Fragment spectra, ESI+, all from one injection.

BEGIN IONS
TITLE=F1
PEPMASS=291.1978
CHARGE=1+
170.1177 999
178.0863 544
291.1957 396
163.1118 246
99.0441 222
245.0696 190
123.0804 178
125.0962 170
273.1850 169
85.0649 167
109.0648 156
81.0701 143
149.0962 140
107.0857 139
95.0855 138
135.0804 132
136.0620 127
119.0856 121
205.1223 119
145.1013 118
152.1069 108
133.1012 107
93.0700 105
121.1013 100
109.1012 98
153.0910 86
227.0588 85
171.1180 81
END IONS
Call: Tentative composition C18H27O3+. Elutes at 169 s.
Possible structures for C18H26O3 [M+H]+ (probability): Inocoterone acetate, CCC1=C2CCC3(C)C(OC(C)=O)CCC3C2CCC1=O 6%; CCC12CCC3=C(C)C(=O)CCC3C1CCC2OC(C)=O 4%; not listed 90%

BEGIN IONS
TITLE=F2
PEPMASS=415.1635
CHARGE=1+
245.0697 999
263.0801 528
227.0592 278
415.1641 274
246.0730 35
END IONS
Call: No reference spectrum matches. Ranked ion formulas (unconfirmed): C16H33O8P2+ (score 0.09, explains 100%). Elutes at 166 s.

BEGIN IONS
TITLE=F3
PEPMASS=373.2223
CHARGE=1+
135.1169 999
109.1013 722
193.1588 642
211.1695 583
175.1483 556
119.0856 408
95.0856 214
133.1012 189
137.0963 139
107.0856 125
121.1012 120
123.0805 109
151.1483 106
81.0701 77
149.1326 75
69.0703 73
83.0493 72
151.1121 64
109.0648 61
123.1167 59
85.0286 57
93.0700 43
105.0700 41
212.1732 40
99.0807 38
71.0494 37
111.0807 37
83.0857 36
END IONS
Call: C19H33O7+; most likely C19H32O7 as [M+H]+. No structure assigned. Likely class: Fatty Acyls. Elutes at 164 s.
Possible structures for C19H32O7 [M+H]+ (probability): CC1=CC(=O)CC(C)(C)C1CCC(C)OC1OC(CO)C(O)C(O)C1O 12%; not listed 88%

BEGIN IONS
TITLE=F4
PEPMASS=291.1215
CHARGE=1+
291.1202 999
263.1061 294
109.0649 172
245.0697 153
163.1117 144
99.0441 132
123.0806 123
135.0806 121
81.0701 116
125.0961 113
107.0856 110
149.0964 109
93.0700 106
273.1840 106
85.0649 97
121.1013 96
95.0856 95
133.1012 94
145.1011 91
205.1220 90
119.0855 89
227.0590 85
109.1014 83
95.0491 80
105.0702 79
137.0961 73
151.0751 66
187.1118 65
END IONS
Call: Tentative composition C14H20NaO5+. A better scan would help confirm this. Elutes at 164 s.

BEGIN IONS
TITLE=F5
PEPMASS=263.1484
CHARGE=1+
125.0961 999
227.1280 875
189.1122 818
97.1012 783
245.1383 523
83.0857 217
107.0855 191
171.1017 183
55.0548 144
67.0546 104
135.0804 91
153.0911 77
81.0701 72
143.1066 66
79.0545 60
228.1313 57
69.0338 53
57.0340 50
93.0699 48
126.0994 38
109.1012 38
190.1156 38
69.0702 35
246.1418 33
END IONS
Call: Probably MG 9:1;O2, C12H22O6, as [M+H]+. Elutes at 158 s.

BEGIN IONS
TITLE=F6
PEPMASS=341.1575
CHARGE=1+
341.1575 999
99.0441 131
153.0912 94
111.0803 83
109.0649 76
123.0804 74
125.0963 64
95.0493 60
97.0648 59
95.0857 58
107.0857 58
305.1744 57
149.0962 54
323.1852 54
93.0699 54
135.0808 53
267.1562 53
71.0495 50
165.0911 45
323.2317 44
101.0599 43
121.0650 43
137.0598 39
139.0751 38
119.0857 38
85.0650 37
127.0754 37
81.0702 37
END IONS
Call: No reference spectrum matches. No formula scored well. Neutral losses: C2H2O3 to 267.1562. By mass alone: 107.0857 C8H11+, 95.0857 C7H11+, 93.0699 C7H9+. Elutes at 162 s.

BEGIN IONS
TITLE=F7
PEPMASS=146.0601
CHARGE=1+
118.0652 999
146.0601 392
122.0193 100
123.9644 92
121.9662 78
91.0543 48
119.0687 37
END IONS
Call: Ion formula C9H8NO+; adduct and structure open. Likely class: Indoles and derivatives. A better scan would help confirm this. Elutes at 156 s.

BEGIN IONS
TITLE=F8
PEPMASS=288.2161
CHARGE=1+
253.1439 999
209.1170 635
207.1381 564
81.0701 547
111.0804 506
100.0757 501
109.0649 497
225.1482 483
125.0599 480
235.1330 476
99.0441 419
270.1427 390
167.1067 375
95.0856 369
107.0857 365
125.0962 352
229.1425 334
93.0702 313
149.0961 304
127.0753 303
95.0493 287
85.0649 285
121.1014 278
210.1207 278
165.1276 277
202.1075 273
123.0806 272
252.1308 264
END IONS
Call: Tentative composition C15H30NO4+. A better scan would help confirm this. Elutes at 159 s.

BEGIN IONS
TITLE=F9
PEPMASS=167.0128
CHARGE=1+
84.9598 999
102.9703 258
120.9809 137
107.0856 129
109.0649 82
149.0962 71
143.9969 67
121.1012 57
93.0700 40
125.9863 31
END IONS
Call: Reads as inorganic or metal-containing ion. Elutes at 170 s.

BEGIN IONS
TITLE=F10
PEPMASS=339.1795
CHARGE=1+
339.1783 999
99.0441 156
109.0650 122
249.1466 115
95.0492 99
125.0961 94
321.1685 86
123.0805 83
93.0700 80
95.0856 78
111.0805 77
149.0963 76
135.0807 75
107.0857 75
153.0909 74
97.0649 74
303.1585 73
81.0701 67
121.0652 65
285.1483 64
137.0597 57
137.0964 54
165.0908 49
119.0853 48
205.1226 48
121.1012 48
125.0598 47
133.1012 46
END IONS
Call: Ion formula C18H27O6+; adduct and structure open. A better scan would help confirm this. Elutes at 163 s.

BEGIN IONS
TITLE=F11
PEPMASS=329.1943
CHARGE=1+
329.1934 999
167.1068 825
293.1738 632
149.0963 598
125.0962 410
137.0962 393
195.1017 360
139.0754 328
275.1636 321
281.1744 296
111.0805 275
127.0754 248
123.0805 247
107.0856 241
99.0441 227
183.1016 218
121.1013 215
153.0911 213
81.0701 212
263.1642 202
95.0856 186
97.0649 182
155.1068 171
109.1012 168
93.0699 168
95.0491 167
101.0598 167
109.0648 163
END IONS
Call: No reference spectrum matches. Ranked ion formulas (unconfirmed): C17H29O6+ (score 0.85, explains 100%). Neutral losses: 2 H2O to 293.1738, 3 H2O to 275.1636. By mass alone: 107.0856 C8H11+, 95.0856 C7H11+, 81.0701 C6H9+. Elutes at 170 s.

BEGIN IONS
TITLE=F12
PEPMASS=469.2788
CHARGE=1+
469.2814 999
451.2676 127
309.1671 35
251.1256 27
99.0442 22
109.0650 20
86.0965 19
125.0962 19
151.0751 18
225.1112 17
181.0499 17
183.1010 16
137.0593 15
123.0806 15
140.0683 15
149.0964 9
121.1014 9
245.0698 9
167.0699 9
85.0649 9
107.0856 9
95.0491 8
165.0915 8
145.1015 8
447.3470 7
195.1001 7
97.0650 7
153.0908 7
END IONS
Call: Tentative composition C24H38N4NaO4+. This ion alone may not settle the call. Elutes at 164 s.

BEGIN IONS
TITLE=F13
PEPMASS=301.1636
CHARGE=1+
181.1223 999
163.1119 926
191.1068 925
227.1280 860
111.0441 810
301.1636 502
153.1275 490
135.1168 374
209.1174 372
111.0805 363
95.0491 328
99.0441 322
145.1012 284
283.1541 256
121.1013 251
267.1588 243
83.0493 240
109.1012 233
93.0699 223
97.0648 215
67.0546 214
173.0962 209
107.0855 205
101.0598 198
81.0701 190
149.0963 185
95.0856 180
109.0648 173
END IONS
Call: Tentative composition C15H25O6+. Elutes at 170 s.

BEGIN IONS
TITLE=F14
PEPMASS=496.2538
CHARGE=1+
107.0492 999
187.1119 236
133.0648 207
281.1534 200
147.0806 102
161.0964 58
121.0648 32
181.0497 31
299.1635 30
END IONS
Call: Tentatively OCC1OC(OC(CCc2ccc(O)cc2)CC(O)CCc2ccc(O)cc2)C(O)C(O)C1O or a related isomer (C25H34O9, [M+NH4]+). Elutes at 168 s.
Possible structures for C25H34O9 [M+NH4]+ (probability): OCC1OC(OC(CCc2ccc(O)cc2)CC(O)CCc2ccc(O)cc2)C(O)C(O)C1O 52%; OCC1OC(OC(CCc2ccc(O)cc2)C(O)CCCc2ccc(O)cc2)C(O)C(O)C1O 6%; not listed 42%

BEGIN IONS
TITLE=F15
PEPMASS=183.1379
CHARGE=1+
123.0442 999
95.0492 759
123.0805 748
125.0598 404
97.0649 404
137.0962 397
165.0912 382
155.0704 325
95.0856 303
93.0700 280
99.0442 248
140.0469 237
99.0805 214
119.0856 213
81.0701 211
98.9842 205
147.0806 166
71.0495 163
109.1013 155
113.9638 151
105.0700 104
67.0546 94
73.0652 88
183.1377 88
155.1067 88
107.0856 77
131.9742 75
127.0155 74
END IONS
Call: C11H19O2+; most likely C11H18O2 as [M+H]+. No structure assigned. Elutes at 166 s.

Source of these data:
Source: Homo sapiens
Instrument: Q Exactive
Study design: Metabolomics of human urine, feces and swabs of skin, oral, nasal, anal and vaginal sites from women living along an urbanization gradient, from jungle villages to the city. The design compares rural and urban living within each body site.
This injection: method: C18 positive ESI, Q Exactive; extract: ethanol-water (9:1); clinical group: healthy; material: vagina
Study: Amerindians UrbanizationGradient
